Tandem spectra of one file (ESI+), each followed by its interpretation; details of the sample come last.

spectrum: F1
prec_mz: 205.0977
170.061[24] "C11H8NO+ loss of H2O + NH3",
155.066[16],
146.062[55],
144.079[21],
143.073[97] "C10H9N+•",
142.065[38] "C10H8N+ loss of CH5NO2",
132.082[39] "C9H10N+ loss of C2H3NO2",
131.067[17],
130.068[22],
119.069[31],
118.064[100] "C8H8N+ loss of C3H5NO2",
117.067[26] "C4H9N2O2+ loss of C7H4",
117.061[39],
115.054[59] "C9H7+ loss of C2H6N2O2"
C11H13N2O2+; most likely C11H12N2O2 as [M+H]+. No structure assigned. This scan alone may not settle the call. tR 14.1 min.
Possible structures for C11H12N2O2 [M+H]+ (probability): 30% Tryptophan, NC(Cc1c[nH]c2ccccc12)C(=O)O; 70% not listed

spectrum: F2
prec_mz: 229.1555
182.086[14],
181.948[9],
171.097[9],
170.956[9],
170.102[9],
141.073[11],
129.060[9],
116.072[100] "C5H10NO2+ loss of C6H11NO",
112.038[9],
107.087[9],
104.998[9],
100.036[9],
96.080[9] "C6H10N+ loss of C5H11NO3",
96.059[9]
C11H21N2O3+; most likely C11H20N2O3 as [M+H]+. No structure assigned. This scan alone may not settle the call. tR 14.6 min.

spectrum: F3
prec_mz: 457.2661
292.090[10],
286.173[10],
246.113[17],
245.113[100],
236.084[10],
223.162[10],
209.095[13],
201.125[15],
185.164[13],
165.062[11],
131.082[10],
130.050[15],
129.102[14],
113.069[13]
Small ions: 130.050 C5H8NO3+, 129.102 C6H13N2O+. Formula: undetermined. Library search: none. tR 14.9 min.

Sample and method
Sample origin: Pseudomonas aeruginosa
Mass spectrometer: maXis
Preparation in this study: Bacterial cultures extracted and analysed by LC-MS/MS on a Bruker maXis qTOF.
Sample: genotype: phzF2 transposon insertion mutant; strain: PAO1 phzF2 transposon mutant
Dataset: Paeruginosa PAO1 - PhzF2 metabolomics
Repository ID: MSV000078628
